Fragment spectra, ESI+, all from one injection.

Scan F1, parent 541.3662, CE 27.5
over 20% | 523.3555 [C29H51N2O4S+] 411.3032 [C23H43N2O2S+] 334.2733 [C21H36NO2+] 311.2941 [C20H39O2+] 256.2636 [C16H34NO+] 149.0741 [C5H13N2OS+] 102.0375 [C4H8NS+] 95.0859 [C7H11+] 81.0705 [C6H9+] 67.0550 [C5H7+]
Assignment: Ion C29H53N2O5S+, likely [M+H]+ of C29H52N2O5S; structure open. Class: Fatty Acyls. (p = 0.85).
Ranked candidates for C29H52N2O5S [M+H]+: CCCCCC=CCC=CCCCCCCCC(=O)SCCNC(=O)CCNC(=O)C(O)C(C)(C)CO (in silico): 21%; other: 79%

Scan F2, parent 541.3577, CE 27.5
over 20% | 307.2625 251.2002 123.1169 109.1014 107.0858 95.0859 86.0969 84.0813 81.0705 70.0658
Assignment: Fragments with one fitting formula: 123.1169 C9H15+, 109.1014 C8H13+, 107.0858 C8H11+, 95.0859 C7H11+, 86.0969 C5H12N+, 84.0813 C5H10N+, 81.0705 C6H9+, 70.0658 C4H8N+. Formula: undetermined. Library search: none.

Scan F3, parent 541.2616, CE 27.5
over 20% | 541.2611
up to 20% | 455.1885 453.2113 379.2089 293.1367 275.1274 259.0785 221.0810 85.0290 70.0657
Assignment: Neutral losses: C6H10O5 to 379.2089. Fragments with one fitting formula: 85.0290 C4H5O2+, 70.0657 C4H8N+. Formula: undetermined. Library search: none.

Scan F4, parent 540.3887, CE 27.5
over 20% | 327.2009 311.2940 [C20H39O2+] 283.2629 [C18H35O2+] 256.2632 [C16H34NO+] 133.0859 102.0916 89.0602 88.0762 70.0658 57.0707 [C4H9+]
Assignment: Tentative composition C30H54NO7+. (p = 0.63).

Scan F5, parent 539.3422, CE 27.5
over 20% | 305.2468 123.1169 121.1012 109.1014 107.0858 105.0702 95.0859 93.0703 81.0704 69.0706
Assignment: Fragments with one fitting formula: 123.1169 C9H15+, 121.1012 C9H13+, 109.1014 C8H13+, 107.0858 C8H11+, 105.0702 C8H9+, 95.0859 C7H11+, 93.0703 C7H9+, 81.0704 C6H9+, 69.0706 C5H9+. Formula: undetermined. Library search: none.

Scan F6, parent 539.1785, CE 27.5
over 20% | 211.1689 [C13H23O2+] 193.1584 [C13H21O+] 175.1480 [C13H19+] 135.1167 [C10H15+] 119.0856 [C9H11+] 109.1014 [C8H13+]
up to 20% | 133.1012 [C10H13+] 107.0858 [C8H11+] 95.0859 [C7H11+] 81.0704 [C6H9+]
Assignment: Tentative composition C22H35O13S+. (p = 0.81).

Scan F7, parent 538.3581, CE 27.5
over 20% | 323.2579 305.2473 137.0961 [C9H13O+] 133.1012 [C10H13+] 121.1013 [C9H13+] 107.0858 [C8H11+] 95.0860 [C7H11+] 93.0703 [C7H9+] 81.0705 [C6H9+] 69.0706 [C5H9+]
Assignment: Ion C26H52NO10+, likely [M+NH4]+ of C26H48O10; structure open. (p = 0.85).

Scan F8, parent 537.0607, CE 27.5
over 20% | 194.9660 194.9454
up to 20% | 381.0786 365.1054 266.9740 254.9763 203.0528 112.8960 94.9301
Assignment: Reads as inorganic or metal-containing ion. (p = 0.80).

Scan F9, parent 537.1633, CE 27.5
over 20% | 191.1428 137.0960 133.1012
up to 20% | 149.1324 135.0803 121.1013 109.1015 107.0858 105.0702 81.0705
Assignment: Fragments with one fitting formula: 149.1324 C11H17+, 137.0960 C9H13O+, 133.1012 C10H13+, 121.1013 C9H13+, 109.1015 C8H13+, 107.0858 C8H11+, 105.0702 C8H9+, 81.0705 C6H9+. Candidate ion formulas, none certain: C18H33O18+ 0.13; C22H33O13S+ 0.13. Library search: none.

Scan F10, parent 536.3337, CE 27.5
over 20% | 184.0731 [C5H15NO4P+] 86.0969 [C5H12N+]
up to 20% | 518.3235 [C26H49NO7P+] 124.9999 [C2H6O4P+] 104.1072 98.9844 71.0736 60.0816 [C3H10N+]
Assignment: Ion C26H51NO8P+, likely [M+H]+ of C26H50NO8P; structure open. (p = 0.97).

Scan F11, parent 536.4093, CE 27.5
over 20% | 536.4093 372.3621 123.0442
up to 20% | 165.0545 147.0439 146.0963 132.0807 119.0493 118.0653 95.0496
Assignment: Candidate ion formulas, none certain: C35H54NO3+ 0.85. Assuming C35H54NO3+: main product ions: 372.3621 C26H46N+, 165.0545 C9H9O3+, 147.0439 C9H7O2+, 146.0963 C10H12N+, 132.0807 C9H10N+, 123.0442 C7H7O2+, 119.0493 C8H7O+, 118.0653 C8H8N+, 95.0496 C6H7O+. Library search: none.

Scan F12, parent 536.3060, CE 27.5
over 20% | 339.2160 [C19H31O5+] 321.2057 241.1428 [C13H21O4+] 227.1273 [C12H19O4+] 149.0960 [C10H13O+] 93.0703 [C7H9+] 81.0705 [C6H9+] 79.0548 [C6H7+] 69.0706 [C5H9+] 67.0549 [C5H7+]
Assignment: Ion C25H46NO11+, likely [M+NH4]+ of C25H42O11; structure open. (p = 0.98).

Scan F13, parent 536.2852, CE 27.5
over 20% | 536.2849 [precursor] 107.0494 [C7H7O+] 84.0813 [C5H10N+] 57.0707 [C4H9+]
up to 20% | 246.1487 [C15H20NO2+] 120.0809 [C8H10N+] 100.0761 [C5H10NO+] 86.0969 [C5H12N+] 82.0657 [C5H8N+] 70.0658 [C4H8N+]
Assignment: Tentative composition C28H42NO9+. (p = 0.63).

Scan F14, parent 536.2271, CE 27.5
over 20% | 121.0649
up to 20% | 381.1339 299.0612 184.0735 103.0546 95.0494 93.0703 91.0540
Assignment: Fragments with one fitting formula: 121.0649 C8H9O+, 103.0546 C8H7+, 93.0703 C7H9+. Candidate ion formulas, none certain: C28H35NNaO8+ 0.13. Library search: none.

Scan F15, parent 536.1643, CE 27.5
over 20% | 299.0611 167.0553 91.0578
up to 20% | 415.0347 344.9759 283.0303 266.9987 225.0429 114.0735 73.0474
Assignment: Reads as siloxane background ion. (p = 0.95).

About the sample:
Organism listed for the study: Coriandrum sativum
MS platform: Q Exactive
Dataset: Reference metabolome of Coriandrum sativum, several tissues, redundant spectra removed
